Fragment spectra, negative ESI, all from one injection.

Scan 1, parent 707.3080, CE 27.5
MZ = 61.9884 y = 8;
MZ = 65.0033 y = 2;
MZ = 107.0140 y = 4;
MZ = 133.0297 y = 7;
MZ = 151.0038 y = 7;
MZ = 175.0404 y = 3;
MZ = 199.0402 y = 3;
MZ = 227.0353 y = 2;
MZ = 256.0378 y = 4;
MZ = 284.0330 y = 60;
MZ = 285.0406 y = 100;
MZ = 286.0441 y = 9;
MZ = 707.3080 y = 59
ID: Ion C39H47O12-, likely [M-H]- of C39H48O12; structure open. Confidence 0.85.
Fragment ions: 707.3080: precursor | 285.0406: C15H9O6- | 284.0330: C15H8O6-• | 133.0297: C8H5O2-
Possible structures for C39H48O12 [M-H]- (probability): CCC=CCC=CCC=CCCCCCCCC(=O)OCC1OC(Oc2cc(O)c3c(=O)cc(-c4ccc(O)c(O)c4)oc3c2)C(O)C(O)C1O (in silico) (18%) | something else (82%)

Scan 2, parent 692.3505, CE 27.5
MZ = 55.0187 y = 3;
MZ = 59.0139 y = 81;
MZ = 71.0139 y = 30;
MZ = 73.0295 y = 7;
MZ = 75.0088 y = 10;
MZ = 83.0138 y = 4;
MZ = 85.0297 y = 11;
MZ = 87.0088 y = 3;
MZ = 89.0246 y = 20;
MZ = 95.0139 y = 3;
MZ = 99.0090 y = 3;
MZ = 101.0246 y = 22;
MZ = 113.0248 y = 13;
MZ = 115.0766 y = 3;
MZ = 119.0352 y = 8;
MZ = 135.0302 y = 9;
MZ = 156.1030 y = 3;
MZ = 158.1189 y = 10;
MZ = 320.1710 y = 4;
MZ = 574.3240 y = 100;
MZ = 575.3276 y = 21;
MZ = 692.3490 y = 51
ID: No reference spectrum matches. Formula: undetermined. By mass alone: 158.1189 C8H16NO2-, 119.0352 C4H7O4-, 113.0248 C5H5O3-, 101.0246 C4H5O3-, 89.0246 C3H5O3-, 85.0297 C4H5O2-, 75.0088 C2H3O3-, 73.0295 C3H5O2-, 71.0139 C3H3O2-, 59.0139 C2H3O2-.

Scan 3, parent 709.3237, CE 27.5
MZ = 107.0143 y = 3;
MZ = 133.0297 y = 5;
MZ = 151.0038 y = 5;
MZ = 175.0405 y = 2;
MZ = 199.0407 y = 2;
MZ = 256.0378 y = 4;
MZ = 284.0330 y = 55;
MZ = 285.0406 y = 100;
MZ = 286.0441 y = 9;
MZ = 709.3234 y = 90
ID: Ion C39H49O12-, likely [M-H]- of C39H50O12; structure open. Confidence 0.90.
Fragment ions: 709.3234: precursor | 285.0406: C15H9O6- | 284.0330: C15H8O6-• | 133.0297: C8H5O2-

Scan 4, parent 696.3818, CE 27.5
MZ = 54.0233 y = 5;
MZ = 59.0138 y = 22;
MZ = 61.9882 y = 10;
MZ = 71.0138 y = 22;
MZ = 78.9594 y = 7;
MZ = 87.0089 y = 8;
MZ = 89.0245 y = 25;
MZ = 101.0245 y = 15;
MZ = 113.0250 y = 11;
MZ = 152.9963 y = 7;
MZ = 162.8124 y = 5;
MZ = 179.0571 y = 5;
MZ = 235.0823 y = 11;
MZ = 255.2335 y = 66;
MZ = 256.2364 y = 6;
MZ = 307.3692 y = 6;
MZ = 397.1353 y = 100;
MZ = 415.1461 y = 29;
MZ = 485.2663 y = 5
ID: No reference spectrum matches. Formula: undetermined. By mass alone: 113.0250 C5H5O3-, 101.0245 C4H5O3-, 89.0245 C3H5O3-, 87.0089 C3H3O3-, 71.0138 C3H3O2-, 59.0138 C2H3O2-.

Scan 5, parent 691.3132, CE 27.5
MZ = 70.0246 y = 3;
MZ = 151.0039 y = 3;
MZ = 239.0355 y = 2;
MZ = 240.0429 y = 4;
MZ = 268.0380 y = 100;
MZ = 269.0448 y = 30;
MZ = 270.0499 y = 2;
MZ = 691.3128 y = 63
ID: Ion C39H47O11-, likely [M-H]- of C39H48O11; structure open. Confidence 0.89.
Fragment ions: 691.3128: precursor | 268.0380: C15H8O5-•

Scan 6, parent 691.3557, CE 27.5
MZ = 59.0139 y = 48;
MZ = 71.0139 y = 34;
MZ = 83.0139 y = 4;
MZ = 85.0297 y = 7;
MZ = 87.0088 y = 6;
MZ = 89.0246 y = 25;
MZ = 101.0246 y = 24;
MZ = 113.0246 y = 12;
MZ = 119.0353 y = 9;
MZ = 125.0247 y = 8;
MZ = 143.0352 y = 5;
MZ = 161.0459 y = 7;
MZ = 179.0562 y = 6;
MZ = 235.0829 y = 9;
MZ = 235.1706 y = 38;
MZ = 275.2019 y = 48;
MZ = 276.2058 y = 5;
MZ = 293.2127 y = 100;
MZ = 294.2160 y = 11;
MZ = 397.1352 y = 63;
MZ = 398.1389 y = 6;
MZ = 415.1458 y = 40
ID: Best ion formula, uncertain: C33H55O15-. Confidence 0.80.
Fragment ions: 415.1458: C15H27O13- | 397.1352: C15H25O12- | 293.2127: C18H29O3- | 275.2019: C18H27O2- | 235.1706: C15H23O2- | 235.0829: C9H15O7- | 179.0562: C6H11O6- | 161.0459: C6H9O5- | 143.0352: C6H7O4- | 125.0247: C6H5O3- | 119.0353: C4H7O4- | 113.0246: C5H5O3- | 101.0246: C4H5O3- | 89.0246: C3H5O3- | 87.0088: C3H3O3- | 85.0297: C4H5O2- | 83.0139: C4H3O2- | 71.0139: C3H3O2- | 59.0139: C2H3O2-

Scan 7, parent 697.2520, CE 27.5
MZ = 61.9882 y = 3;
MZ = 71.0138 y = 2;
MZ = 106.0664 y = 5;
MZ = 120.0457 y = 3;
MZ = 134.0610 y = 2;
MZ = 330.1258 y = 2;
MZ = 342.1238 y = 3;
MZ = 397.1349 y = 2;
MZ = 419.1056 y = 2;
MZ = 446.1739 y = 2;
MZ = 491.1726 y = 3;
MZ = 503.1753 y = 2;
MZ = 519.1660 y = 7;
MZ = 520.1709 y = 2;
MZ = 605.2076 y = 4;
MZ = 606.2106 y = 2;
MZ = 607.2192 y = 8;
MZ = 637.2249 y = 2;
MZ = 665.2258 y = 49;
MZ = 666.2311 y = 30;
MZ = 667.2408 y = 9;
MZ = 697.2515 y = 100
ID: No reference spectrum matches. Formula: undetermined. Precursor loses CH4O to 665.2258. By mass alone: 106.0664 C7H8N-.

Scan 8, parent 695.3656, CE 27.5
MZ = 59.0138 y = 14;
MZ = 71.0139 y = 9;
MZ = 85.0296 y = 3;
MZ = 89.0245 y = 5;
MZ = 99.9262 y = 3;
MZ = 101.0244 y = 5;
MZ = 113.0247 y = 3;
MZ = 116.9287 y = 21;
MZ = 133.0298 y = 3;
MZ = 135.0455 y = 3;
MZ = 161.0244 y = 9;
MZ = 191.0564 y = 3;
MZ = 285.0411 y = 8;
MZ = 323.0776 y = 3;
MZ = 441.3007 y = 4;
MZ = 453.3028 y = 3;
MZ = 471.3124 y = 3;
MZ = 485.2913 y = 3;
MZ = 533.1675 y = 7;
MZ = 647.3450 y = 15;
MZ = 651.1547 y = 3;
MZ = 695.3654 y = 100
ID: Ion C36H55O13-, likely [M-H]- of C36H56O13; structure open. Confidence 0.70.
Fragment ions: 695.3654: precursor | 647.3450: C35H51O11- (loss of CH4O2) | 485.2913: C29H41O6- | 471.3124: C29H43O5- | 453.3028: C29H41O4- | 441.3007: C28H41O4- | 323.0776: C15H15O8- | 285.0411: C15H9O6- | 191.0564: C7H11O6- | 161.0244: C9H5O3- | 135.0455: C8H7O2- | 133.0298: C8H5O2- | 113.0247: C5H5O3- | 101.0244: C4H5O3- | 89.0245: C3H5O3- | 85.0296: C4H5O2- | 71.0139: C3H3O2- | 59.0138: C2H3O2-

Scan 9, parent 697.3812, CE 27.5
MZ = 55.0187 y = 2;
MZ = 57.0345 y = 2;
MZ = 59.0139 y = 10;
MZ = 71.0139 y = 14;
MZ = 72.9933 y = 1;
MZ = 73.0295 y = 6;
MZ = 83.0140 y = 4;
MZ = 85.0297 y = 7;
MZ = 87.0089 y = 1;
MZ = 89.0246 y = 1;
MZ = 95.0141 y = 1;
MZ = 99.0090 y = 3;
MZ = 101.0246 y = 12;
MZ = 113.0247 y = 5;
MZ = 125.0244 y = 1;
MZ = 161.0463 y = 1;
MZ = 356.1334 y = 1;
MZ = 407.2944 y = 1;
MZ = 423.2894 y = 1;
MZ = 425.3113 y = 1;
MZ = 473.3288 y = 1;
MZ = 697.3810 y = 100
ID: Ion C36H57O13-, likely [M-H]- of C36H58O13; structure open. Confidence 0.79.
Fragment ions: 697.3810: precursor | 473.3288: C29H45O5- | 161.0463: C6H9O5- | 125.0244: C6H5O3- | 113.0247: C5H5O3- | 101.0246: C4H5O3- | 99.0090: C4H3O3- | 95.0141: C5H3O2- | 89.0246: C3H5O3- | 87.0089: C3H3O3- | 85.0297: C4H5O2- | 83.0140: C4H3O2- | 73.0295: C3H5O2- | 72.9933: C2HO3- | 71.0139: C3H3O2- | 59.0139: C2H3O2- | 57.0345: C3H5O- | 55.0187: C3H3O-

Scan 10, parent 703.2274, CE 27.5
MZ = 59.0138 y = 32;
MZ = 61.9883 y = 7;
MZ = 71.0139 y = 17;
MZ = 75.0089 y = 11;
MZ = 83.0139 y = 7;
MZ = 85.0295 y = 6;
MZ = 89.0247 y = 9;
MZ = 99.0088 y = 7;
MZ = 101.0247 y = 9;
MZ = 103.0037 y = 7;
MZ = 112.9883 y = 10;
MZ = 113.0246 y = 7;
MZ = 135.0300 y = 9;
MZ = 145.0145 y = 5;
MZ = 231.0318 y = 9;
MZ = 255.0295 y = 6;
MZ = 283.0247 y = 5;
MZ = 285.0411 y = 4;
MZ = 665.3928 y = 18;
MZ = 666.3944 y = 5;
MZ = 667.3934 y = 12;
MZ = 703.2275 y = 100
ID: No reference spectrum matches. Formula: undetermined. By mass alone: 145.0145 C5H5O5-, 113.0246 C5H5O3-, 103.0037 C3H3O4-, 101.0247 C4H5O3-, 99.0088 C4H3O3-, 89.0247 C3H5O3-, 85.0295 C4H5O2-, 83.0139 C4H3O2-, 75.0089 C2H3O3-, 71.0139 C3H3O2-, 59.0138 C2H3O2-.

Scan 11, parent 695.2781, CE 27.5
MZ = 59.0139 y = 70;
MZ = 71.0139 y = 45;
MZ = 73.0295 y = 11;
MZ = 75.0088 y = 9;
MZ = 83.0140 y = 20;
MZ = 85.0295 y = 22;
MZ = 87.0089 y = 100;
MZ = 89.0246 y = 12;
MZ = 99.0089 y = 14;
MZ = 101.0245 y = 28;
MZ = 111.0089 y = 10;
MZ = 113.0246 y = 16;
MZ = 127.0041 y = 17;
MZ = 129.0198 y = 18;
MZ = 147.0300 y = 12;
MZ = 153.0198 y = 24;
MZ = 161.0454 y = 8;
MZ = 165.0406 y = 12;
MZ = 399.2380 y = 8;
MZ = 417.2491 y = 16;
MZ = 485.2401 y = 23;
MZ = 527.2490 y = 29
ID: Ion C30H47O18-, likely [M-H]- of C30H48O18; structure open. Confidence 0.79.
Fragment ions: 485.2401: C24H37O10- | 417.2491: C21H37O8- | 165.0406: C5H9O6- | 161.0454: C6H9O5- | 153.0198: C7H5O4- | 147.0300: C5H7O5- | 129.0198: C5H5O4- | 127.0041: C5H3O4- | 113.0246: C5H5O3- | 111.0089: C5H3O3- | 101.0245: C4H5O3- | 99.0089: C4H3O3- | 89.0246: C3H5O3- | 87.0089: C3H3O3- | 85.0295: C4H5O2- | 83.0140: C4H3O2- | 75.0088: C2H3O3- | 73.0295: C3H5O2- | 71.0139: C3H3O2- | 59.0139: C2H3O2-

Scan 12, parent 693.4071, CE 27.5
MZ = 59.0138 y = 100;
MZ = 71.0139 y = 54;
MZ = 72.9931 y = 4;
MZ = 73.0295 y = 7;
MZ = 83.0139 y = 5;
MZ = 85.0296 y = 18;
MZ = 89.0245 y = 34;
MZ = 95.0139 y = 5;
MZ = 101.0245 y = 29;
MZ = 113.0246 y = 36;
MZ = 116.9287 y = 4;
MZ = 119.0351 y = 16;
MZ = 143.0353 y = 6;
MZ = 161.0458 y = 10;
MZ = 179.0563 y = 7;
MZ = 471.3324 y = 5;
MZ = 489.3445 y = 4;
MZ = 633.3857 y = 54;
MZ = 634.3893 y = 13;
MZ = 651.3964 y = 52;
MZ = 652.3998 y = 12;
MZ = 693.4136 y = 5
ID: Best ion formula, uncertain: C34H61O14-. Confidence 0.80.
Fragment ions: 693.4136: precursor | 651.3964: C32H59O13- (loss of C2H2O) | 633.3857: C32H57O12- (loss of C2H4O2) | 471.3324: C26H47O7- | 179.0563: C6H11O6- | 161.0458: C6H9O5- | 143.0353: C6H7O4- | 119.0351: C4H7O4- | 113.0246: C5H5O3- | 101.0245: C4H5O3- | 95.0139: C5H3O2- | 89.0245: C3H5O3- | 85.0296: C4H5O2- | 83.0139: C4H3O2- | 73.0295: C3H5O2- | 71.0139: C3H3O2- | 59.0138: C2H3O2-

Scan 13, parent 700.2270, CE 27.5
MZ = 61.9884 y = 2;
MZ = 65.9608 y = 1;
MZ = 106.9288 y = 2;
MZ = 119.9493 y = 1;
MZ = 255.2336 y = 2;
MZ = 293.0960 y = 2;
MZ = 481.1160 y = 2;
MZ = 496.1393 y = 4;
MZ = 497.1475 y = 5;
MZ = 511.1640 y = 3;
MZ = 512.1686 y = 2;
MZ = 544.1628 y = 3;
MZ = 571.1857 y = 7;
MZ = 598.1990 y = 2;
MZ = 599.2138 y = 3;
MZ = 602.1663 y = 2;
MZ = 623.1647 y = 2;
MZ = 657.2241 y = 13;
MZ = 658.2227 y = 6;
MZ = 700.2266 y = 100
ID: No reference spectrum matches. Formula: undetermined. Precursor loses HNCO to 657.2241, C5H7NO3 to 571.1857, C8H13NO5 to 497.1475.

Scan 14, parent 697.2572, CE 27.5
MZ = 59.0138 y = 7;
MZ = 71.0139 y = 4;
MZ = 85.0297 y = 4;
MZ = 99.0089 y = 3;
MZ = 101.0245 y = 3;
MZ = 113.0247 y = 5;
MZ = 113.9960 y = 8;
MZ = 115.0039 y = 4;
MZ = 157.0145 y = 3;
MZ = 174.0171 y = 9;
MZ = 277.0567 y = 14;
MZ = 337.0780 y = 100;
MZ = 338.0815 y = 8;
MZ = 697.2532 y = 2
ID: Best ion formula, uncertain: C29H45O19-. Confidence 0.79.
Fragment ions: 697.2532: precursor | 337.0780: C12H17O11- | 277.0567: C10H13O9- | 115.0039: C4H3O4- | 113.0247: C5H5O3- | 85.0297: C4H5O2- | 71.0139: C3H3O2- | 59.0138: C2H3O2-

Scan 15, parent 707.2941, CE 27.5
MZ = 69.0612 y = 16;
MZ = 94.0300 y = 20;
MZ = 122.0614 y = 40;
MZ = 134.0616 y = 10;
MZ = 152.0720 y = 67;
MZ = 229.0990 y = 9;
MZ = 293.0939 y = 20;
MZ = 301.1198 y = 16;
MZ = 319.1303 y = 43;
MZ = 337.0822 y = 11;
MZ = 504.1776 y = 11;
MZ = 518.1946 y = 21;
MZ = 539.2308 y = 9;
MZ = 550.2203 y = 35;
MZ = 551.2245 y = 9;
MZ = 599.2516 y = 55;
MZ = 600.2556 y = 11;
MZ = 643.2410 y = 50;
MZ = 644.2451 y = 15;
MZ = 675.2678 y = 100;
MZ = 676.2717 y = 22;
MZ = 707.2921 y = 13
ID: Ion C36H43N4O11-, likely [M-H]- of C36H44N4O11; structure open. Confidence 0.76.
Fragment ions: 707.2921: precursor | 675.2678: C35H39N4O10- (loss of CH4O) | 643.2410: C34H35N4O9- (loss of C2H8O2) | 550.2203: C29H32N3O8- (loss of C7H11NO3) | 518.1946: C28H28N3O7- (loss of C8H15NO4) | 504.1776: C27H26N3O7- | 337.0822: C15H15NO8-• | 319.1303: C16H19N2O5- | 301.1198: C16H17N2O4- | 293.0939: C17H13N2O3- | 229.0990: C13H13N2O2- | 152.0720: C8H10NO2- | 134.0616: C8H8NO- | 122.0614: C7H8NO- | 94.0300: C5H4NO-

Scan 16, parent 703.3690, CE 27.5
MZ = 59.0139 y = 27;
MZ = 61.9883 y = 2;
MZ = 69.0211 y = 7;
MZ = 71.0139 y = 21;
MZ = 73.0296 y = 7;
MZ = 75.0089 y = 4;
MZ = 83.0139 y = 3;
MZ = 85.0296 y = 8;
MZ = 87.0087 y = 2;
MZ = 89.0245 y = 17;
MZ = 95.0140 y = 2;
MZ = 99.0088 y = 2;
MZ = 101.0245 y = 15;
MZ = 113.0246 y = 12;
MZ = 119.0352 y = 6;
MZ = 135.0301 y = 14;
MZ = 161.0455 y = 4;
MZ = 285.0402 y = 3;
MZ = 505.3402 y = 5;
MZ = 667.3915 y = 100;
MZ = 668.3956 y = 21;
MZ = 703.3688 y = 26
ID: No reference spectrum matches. Formula: undetermined. By mass alone: 119.0352 C4H7O4-, 113.0246 C5H5O3-, 101.0245 C4H5O3-, 89.0245 C3H5O3-, 85.0296 C4H5O2-, 73.0296 C3H5O2-, 71.0139 C3H3O2-, 59.0139 C2H3O2-.

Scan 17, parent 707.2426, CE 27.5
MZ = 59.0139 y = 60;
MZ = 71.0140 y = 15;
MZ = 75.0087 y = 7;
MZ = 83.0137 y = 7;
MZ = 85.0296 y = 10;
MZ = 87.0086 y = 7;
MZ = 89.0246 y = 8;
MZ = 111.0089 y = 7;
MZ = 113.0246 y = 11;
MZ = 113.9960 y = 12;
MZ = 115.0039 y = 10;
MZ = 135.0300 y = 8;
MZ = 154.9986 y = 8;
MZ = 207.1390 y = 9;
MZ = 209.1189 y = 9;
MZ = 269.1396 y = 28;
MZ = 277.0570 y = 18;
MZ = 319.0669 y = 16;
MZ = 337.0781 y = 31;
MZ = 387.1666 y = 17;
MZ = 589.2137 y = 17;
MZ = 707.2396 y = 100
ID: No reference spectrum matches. Tentative formulas, best first: C30H43O19- (100% of fragment height). By mass alone: 115.0039 C4H3O4-, 113.0246 C5H5O3-, 111.0089 C5H3O3-, 89.0246 C3H5O3-, 87.0086 C3H3O3-, 85.0296 C4H5O2-, 83.0137 C4H3O2-, 75.0087 C2H3O3-, 71.0140 C3H3O2-, 59.0139 C2H3O2-.

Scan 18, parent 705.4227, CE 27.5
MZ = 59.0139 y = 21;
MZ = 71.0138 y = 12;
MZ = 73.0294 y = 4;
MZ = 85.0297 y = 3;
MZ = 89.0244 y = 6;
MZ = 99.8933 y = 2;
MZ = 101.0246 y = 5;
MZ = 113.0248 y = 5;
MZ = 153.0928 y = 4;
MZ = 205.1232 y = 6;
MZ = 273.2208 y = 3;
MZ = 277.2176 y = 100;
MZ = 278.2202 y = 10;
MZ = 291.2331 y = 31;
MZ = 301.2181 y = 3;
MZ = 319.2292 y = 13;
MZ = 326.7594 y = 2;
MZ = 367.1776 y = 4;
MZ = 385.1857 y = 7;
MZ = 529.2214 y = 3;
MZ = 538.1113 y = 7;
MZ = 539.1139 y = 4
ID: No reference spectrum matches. Formula: undetermined. By mass alone: 113.0248 C5H5O3-, 101.0246 C4H5O3-, 89.0244 C3H5O3-, 71.0138 C3H3O2-, 59.0139 C2H3O2-.

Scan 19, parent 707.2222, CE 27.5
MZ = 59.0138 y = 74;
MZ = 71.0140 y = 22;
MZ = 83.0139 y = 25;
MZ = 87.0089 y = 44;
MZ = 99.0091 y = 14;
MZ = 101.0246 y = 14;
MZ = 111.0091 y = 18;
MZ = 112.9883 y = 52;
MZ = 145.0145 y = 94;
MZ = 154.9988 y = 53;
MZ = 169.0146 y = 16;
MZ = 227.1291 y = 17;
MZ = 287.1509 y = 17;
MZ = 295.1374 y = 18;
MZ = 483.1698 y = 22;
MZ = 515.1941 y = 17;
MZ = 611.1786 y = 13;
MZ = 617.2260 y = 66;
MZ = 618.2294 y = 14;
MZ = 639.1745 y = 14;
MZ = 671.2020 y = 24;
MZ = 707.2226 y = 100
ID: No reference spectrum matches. Formula: undetermined. Precursor loses 2 H2O to 671.2020. By mass alone: 145.0145 C5H5O5-, 111.0091 C5H3O3-, 101.0246 C4H5O3-, 99.0091 C4H3O3-, 87.0089 C3H3O3-, 83.0139 C4H3O2-, 71.0140 C3H3O2-, 59.0138 C2H3O2-.

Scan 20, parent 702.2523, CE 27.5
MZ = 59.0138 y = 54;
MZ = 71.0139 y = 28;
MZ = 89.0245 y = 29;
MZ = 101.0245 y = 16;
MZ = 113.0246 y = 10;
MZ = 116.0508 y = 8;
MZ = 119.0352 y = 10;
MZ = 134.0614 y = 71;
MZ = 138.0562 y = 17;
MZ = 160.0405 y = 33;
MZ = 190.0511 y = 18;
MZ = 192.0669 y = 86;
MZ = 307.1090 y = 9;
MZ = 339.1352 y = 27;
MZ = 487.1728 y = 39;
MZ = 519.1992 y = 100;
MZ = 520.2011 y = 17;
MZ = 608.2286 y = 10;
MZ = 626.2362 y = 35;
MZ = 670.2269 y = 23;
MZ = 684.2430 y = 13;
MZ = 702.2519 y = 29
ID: Ion C33H40N3O14-, likely [M-H]- of C33H41N3O14; structure open. Confidence 0.79.
Fragment ions: 702.2519: precursor | 684.2430: C33H38N3O13- (loss of H2O) | 670.2269: C32H36N3O13- (loss of CH4O) | 626.2362: C31H36N3O11- (loss of C2H4O3) | 519.1992: C25H31N2O10- (loss of C8H9NO4) | 487.1728: C24H27N2O9- | 339.1352: C19H19N2O4- | 307.1090: C18H15N2O3- | 192.0669: C10H10NO3- | 190.0511: C10H8NO3- | 160.0405: C9H6NO2- | 138.0562: C7H8NO2- | 134.0614: C8H8NO- | 119.0352: C4H7O4- | 116.0508: C8H6N- | 113.0246: C5H5O3- | 101.0245: C4H5O3- | 89.0245: C3H5O3- | 71.0139: C3H3O2- | 59.0138: C2H3O2-

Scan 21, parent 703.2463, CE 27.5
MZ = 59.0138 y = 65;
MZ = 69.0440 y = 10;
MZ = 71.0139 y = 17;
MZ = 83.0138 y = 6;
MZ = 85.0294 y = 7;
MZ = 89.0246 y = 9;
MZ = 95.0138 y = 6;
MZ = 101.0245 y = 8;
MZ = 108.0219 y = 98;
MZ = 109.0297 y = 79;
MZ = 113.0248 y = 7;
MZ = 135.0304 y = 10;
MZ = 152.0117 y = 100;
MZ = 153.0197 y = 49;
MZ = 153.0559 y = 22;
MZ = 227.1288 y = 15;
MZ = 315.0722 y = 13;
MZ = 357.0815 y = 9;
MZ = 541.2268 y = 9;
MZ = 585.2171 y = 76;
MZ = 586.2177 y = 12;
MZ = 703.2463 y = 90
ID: Ion C31H43O18-, likely [M-H]- of C31H44O18; structure open. Confidence 0.89.
Fragment ions: 703.2463: precursor | 315.0722: C13H15O9- | 227.1288: C12H19O4- | 153.0559: C8H9O3- | 153.0197: C7H5O4- | 152.0117: C7H4O4-• | 135.0304: C4H7O5- | 113.0248: C5H5O3- | 109.0297: C6H5O2- | 108.0219: C6H4O2-• | 101.0245: C4H5O3- | 95.0138: C5H3O2- | 89.0246: C3H5O3- | 85.0294: C4H5O2- | 83.0138: C4H3O2- | 71.0139: C3H3O2- | 59.0138: C2H3O2-

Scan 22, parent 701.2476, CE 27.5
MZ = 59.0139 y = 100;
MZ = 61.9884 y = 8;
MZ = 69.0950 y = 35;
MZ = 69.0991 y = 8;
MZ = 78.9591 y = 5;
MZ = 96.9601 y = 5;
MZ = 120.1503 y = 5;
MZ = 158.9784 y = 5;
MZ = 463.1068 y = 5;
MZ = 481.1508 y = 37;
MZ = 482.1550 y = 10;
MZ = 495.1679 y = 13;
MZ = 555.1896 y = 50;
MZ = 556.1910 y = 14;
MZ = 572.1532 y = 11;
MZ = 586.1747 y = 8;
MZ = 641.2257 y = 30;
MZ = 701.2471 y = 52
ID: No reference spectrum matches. Formula: undetermined. Precursor loses C6H10O4 to 555.1896. By mass alone: 59.0139 C2H3O2-.

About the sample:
Species named by the depositors: Platycodon grandiflorus
Acquired on: Q Exactive
Study: Reference metabolome of Platycodon grandiflorus, several tissues, redundant spectra removed
